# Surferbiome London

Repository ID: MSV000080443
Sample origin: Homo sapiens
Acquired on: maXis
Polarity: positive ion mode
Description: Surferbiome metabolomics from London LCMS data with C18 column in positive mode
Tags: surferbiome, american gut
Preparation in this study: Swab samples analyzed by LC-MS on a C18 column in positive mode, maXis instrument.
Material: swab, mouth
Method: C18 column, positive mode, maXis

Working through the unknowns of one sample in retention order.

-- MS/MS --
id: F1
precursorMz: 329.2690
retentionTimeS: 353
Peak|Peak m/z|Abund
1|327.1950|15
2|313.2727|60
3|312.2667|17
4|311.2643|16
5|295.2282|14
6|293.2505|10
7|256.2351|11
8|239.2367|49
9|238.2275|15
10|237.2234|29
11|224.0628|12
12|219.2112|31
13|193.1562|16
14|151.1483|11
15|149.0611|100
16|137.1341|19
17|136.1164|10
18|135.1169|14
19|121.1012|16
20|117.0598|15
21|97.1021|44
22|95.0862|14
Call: Tentative composition C19H37O4+.

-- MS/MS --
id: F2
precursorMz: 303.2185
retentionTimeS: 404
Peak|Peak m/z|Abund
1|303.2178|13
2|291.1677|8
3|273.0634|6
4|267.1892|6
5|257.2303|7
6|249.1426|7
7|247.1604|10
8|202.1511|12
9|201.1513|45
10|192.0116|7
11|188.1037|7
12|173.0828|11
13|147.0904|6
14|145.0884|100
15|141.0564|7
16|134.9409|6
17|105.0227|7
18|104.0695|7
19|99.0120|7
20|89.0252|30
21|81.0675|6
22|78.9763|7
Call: Tentative composition C16H31O5+. A better scan would help confirm this. Much of the strong signal is not assigned to this ion.

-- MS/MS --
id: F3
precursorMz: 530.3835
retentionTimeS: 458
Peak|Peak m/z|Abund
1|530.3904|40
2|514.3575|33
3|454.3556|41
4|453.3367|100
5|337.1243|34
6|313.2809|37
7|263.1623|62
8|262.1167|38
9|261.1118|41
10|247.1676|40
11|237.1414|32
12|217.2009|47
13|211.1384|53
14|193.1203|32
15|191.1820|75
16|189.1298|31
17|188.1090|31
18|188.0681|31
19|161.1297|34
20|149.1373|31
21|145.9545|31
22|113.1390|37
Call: Tentative composition C32H52NO5+.

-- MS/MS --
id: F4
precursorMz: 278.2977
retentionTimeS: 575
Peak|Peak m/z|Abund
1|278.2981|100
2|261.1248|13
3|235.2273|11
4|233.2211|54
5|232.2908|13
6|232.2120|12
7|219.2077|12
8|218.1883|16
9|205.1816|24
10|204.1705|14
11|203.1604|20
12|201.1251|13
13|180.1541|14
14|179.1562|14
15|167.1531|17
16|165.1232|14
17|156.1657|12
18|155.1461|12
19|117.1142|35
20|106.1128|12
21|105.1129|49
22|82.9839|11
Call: Neutral losses: CH2O2 to 232.2908.

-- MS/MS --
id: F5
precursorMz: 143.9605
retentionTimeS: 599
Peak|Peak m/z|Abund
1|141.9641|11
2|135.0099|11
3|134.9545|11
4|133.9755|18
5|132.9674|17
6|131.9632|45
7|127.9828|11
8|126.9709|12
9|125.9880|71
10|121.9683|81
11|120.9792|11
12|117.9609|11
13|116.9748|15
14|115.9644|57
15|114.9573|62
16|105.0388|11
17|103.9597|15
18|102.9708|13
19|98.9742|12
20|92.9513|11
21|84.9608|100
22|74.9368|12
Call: Likely inorganic or metal-containing ion.
